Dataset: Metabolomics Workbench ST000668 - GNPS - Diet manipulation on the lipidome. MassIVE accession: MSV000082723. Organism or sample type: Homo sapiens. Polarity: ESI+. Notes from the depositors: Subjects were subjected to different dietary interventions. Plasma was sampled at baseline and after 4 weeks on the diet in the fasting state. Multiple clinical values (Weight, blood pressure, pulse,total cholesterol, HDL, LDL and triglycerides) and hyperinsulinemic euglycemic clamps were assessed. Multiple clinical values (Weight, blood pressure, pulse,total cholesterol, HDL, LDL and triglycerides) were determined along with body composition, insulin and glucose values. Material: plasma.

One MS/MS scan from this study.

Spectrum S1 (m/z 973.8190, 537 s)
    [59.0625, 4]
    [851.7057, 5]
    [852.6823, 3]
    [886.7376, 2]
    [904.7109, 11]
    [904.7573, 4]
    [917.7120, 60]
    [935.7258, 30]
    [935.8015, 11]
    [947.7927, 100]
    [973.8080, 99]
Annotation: Best ion formula, uncertain: C59H109N2O8+. This ion alone may not settle the call. Much of the strong signal is not assigned to this ion.
